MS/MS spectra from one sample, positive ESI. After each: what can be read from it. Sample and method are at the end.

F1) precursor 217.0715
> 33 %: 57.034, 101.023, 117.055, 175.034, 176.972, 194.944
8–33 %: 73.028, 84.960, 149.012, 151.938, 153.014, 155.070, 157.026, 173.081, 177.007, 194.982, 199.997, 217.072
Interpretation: Mass differences fit CO2 to 173.081. By mass alone: 155.070 C8H11O3+, 117.055 C5H9O3+, 101.023 C4H5O3+, 73.028 C3H5O2+, 57.034 C3H5O+. RT 104 s.

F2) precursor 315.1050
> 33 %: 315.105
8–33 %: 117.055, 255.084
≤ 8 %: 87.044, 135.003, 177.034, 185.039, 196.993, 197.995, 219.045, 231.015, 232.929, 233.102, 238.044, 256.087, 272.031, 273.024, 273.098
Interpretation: Likely formula C12H20O8 ([M+Na]+, ion C12H20NaO8+). This scan alone may not settle the call. RT 107 s.
Structure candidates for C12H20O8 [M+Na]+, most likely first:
  [3-(2,3-diacetyloxypropoxy)-2-hydroxypropyl] acetate, CC(=O)OCC(O)COCC(COC(C)=O)OC(C)=O 0.24
  CC(=O)OCC(COCC(CO)OC(C)=O)OC(C)=O 0.13
  [2-(2,3-diacetyloxypropoxy)-3-hydroxypropyl] acetate, CC(=O)OCC(CO)OCC(COC(C)=O)OC(C)=O 0.05
  [3-acetyloxy-2-(2-acetyloxy-1-methoxyethoxy)propyl] acetate, COC(COC(C)=O)OC(COC(C)=O)COC(C)=O 0.04
  2,3-diacetyloxypropyl 4,5-dihydroxypentanoate, CC(=O)OCC(COC(=O)CCC(O)CO)OC(C)=O 0.03
  other 0.51
Peaks:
  315.105: precursor
  273.098: C12H17O7+ (loss of H3NaO)
  255.084: C10H16NaO6+ (loss of C2H4O2)
  233.102: C10H17O6+ (loss of C2H3NaO2)
  117.055: C5H9O3+ (loss of C7H11NaO5)
  87.044: C4H7O2+

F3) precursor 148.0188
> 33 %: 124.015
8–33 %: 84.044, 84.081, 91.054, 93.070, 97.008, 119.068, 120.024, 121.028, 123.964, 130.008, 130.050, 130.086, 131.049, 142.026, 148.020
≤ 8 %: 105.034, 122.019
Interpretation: Mass differences fit H2O to 130.008. RT 108 s.

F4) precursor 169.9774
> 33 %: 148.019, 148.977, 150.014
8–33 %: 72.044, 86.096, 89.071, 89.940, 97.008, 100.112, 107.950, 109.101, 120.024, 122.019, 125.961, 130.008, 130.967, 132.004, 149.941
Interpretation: Unassigned. RT 109 s.

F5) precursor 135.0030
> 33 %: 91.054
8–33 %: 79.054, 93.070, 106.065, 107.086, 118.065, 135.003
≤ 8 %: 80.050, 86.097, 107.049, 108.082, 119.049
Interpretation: Unknown. RT 112 s.

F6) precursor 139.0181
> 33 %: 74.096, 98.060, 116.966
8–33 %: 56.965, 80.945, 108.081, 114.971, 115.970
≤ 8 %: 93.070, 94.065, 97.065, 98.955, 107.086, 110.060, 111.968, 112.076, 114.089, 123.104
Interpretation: Not annotated. RT 113 s.

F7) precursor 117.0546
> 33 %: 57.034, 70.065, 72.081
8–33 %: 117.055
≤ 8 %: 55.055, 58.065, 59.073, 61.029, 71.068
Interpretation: Mass differences fit C2H4O2 to 57.034. By mass alone: 61.029 C2H5O2+, 57.034 C3H5O+, 55.055 C4H7+. RT 115 s.

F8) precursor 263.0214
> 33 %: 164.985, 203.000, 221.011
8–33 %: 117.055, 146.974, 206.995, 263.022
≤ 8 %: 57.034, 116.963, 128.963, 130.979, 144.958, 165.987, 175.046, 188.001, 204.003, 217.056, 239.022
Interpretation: Probably not a sample metabolite as such: iron adduct ion, FeC8H15O6+. RT 116 s.

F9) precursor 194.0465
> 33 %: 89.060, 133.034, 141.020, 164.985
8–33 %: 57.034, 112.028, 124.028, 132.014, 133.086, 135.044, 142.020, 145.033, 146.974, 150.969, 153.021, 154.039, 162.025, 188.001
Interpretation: Probably not a sample metabolite as such: calcium adduct ion, CaC6H13NO2Na+. RT 118 s.

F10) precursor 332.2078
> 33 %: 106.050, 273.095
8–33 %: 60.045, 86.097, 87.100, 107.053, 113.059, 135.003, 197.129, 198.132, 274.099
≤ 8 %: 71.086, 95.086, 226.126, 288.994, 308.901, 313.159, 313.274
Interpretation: Tentative composition C16H30NO6+. The call may need more than this one scan. Some main peaks are unassigned, so the spectrum may be mixed. RT 118 s.

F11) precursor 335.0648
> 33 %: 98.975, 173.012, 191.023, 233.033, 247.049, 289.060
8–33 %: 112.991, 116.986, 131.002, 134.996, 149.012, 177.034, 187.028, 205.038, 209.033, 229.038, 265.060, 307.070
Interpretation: Reads as metal adduct ion. RT 119 s.

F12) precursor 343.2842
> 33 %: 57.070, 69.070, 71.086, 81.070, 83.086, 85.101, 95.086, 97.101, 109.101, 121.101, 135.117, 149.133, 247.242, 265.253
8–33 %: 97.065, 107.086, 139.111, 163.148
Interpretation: Tentatively 9-acetyloxyoctadecanoic acid, CCCCCCCCCC(CCCCCCCC(=O)O)OC(C)=O or a related isomer (C20H38O4, [M+H]+). Class: Fatty Acyls. RT 120 s.
Structure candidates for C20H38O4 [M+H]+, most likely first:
  9-acetyloxyoctadecanoic acid, CCCCCCCCCC(CCCCCCCC(=O)O)OC(C)=O 0.04
  12-acetyloxyoctadecanoic acid, CCCCCCC(CCCCCCCCCCC(=O)O)OC(C)=O 0.04
  8-acetyloxyoctadecanoic acid, CCCCCCCCCCC(CCCCCCC(=O)O)OC(C)=O 0.04
  10-acetyloxyoctadecanoic acid, CCCCCCCCC(CCCCCCCCC(=O)O)OC(C)=O 0.03
  other 0.85
Peaks:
  265.253: C18H33O+ (loss of C2H6O3)
  247.242: C18H31+ (loss of C2H8O4)
  163.148: C12H19+ (loss of C8H20O4)
  149.133: C11H17+ (loss of C9H22O4)
  139.111: C9H15O+
  135.117: C10H15+
  121.101: C9H13+
  109.101: C8H13+
  107.086: C8H11+
  97.101: C7H13+
  97.065: C6H9O+
  95.086: C7H11+
  85.101: C6H13+
  83.086: C6H11+
  81.070: C6H9+
  71.086: C5H11+
  69.070: C5H9+
  57.070: C4H9+

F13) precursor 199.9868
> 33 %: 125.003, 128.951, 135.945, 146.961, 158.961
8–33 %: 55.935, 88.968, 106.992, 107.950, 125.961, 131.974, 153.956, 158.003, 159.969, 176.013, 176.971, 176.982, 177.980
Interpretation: Reads as inorganic or metal-containing ion. RT 120 s.

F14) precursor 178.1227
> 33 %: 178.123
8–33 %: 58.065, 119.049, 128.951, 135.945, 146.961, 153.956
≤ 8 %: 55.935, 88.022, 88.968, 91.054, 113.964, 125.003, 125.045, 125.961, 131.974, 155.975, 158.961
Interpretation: Tentative composition C11H16NO+. This scan alone may not settle the call. RT 121 s.

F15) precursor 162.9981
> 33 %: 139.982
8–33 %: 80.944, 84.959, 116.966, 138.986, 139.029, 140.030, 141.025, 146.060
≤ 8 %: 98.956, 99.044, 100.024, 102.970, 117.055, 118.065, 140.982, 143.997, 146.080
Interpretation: Reads as inorganic or metal-containing ion. RT 121 s.

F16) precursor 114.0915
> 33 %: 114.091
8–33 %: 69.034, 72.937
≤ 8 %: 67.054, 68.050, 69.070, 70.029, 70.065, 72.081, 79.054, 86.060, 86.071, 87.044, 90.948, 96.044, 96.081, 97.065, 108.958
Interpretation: Tentatively Caprolactam, OC1=NCCCCC1 (C6H11NO, [M+H]+). RT 122 s.
Structure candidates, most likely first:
  Caprolactam, OC1=NCCCCC1 as [M+H]+ 0.66
  Aminocaproic acid, NCCCCCC(=O)O as [M+H-H2O]+ 0.04
  other 0.30
Peaks:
  114.091: precursor
  97.065: C6H9O+ (loss of NH3)
  96.081: C6H10N+ (loss of H2O)
  86.060: C4H8NO+ (loss of C2H4)
  79.054: C6H7+ (loss of H2O + NH3)
  72.081: C4H10N+ (loss of C2H2O)
  70.065: C4H8N+ (loss of C2H4O)
  70.029: C3H4NO+ (loss of C3H8)
  69.070: C5H9+ (loss of CH3NO)
  69.034: C4H5O+ (loss of C2H7N)
  68.050: C4H6N+ (loss of C2H6O)
  67.054: C5H7+ (loss of CH5NO)

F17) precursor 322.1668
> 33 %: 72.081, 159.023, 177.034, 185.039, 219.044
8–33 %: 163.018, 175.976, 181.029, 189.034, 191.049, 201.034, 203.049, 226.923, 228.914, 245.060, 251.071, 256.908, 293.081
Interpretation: By mass alone: 72.081 C4H10N+. RT 124 s.

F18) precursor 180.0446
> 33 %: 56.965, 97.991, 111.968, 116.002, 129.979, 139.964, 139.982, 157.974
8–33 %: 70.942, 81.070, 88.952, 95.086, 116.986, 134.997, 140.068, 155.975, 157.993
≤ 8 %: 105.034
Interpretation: Unknown. RT 124 s.

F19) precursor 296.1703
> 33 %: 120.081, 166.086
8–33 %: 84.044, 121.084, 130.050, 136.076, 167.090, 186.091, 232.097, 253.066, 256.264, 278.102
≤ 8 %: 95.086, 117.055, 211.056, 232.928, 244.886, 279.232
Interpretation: By mass alone: 117.055 C5H9O3+, 84.044 C4H6NO+. Commonly read as 84.044 (glutamate or glutamine fragment), though other structures fit. Candidate ion formulas, none certain: C12H26NO7+ (score 0.35, explains 56%). RT 124 s.

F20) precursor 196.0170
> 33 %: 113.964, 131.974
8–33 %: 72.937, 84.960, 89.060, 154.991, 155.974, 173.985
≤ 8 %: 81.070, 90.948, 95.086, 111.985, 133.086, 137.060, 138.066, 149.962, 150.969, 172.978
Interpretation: Probably not a sample metabolite as such: iron adduct ion, FeC6H10N3O+. RT 125 s.

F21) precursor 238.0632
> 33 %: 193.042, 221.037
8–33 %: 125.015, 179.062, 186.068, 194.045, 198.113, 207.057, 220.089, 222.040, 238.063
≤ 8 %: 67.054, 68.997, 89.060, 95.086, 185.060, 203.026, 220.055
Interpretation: The ion is C12H13ClNO2+. This scan alone may not settle the call. RT 126 s.
Peaks:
  238.063: precursor
  221.037: C12H10ClO2+ (loss of NH3)
  193.042: C11H10ClO+ (loss of CH3NO)
  179.062: C11H12Cl+ (loss of CHNO2)
  125.015: C7H6Cl+ (loss of C5H7NO2)

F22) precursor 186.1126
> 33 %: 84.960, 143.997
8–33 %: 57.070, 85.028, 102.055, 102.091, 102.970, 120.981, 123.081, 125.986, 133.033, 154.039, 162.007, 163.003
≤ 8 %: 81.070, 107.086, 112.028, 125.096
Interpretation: Tentative composition C9H16NO3+. The call may need more than this one scan. Some main peaks are unassigned, so the spectrum may be mixed. RT 128 s.

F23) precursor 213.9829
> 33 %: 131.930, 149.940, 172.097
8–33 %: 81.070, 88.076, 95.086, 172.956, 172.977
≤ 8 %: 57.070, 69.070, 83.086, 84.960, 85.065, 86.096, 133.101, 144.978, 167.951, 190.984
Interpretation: Unknown. RT 129 s.

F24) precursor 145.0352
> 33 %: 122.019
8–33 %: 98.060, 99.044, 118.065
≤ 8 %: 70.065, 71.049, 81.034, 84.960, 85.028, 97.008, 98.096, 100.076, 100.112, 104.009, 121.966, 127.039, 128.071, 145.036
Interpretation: By mass alone: 99.044 C5H7O2+, 71.049 C4H7O+. RT 129 s.

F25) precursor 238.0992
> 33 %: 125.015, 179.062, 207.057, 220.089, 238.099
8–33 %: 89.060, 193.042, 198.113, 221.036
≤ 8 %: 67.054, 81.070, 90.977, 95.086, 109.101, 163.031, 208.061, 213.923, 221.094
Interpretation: [M+H]+ of C13H16ClNO, probably Ketamine, CNC1(c2ccccc2Cl)CCCCC1=O. Class: Benzene and substituted derivatives. RT 130 s.
Structure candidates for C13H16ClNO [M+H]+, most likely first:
  Ketamine, CNC1(c2ccccc2Cl)CCCCC1=O 0.81
  1-(2-Chloro-N-methylbenzimidoyl)cyclopentanol, CN=C(c1ccccc1Cl)C1(O)CCCC1 0.05
  1-(2-chlorophenyl)-2-methyliminocyclohexan-1-ol, CN=C1CCCCC1(O)c1ccccc1Cl 0.04
  other 0.10
Peaks:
  238.099: precursor
  220.089: C13H15ClN+ (loss of H2O)
  207.057: C12H12ClO+ (loss of CH5N)
  193.042: C11H10ClO+ (loss of C2H7N)
  179.062: C11H12Cl+ (loss of C2H5NO)
  163.031: C10H8Cl+ (loss of C3H9NO)
  125.015: C7H6Cl+ chlorobenzyl
  109.101: C8H13+ (loss of C5H4ClNO)
  95.086: C7H11+ (loss of C6H6ClNO)
  81.070: C6H9+ (loss of C7H8ClNO)
  67.054: C5H7+ (loss of C8H10ClNO)

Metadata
Source: Baboon
Instrument: Q Exactive
Preparation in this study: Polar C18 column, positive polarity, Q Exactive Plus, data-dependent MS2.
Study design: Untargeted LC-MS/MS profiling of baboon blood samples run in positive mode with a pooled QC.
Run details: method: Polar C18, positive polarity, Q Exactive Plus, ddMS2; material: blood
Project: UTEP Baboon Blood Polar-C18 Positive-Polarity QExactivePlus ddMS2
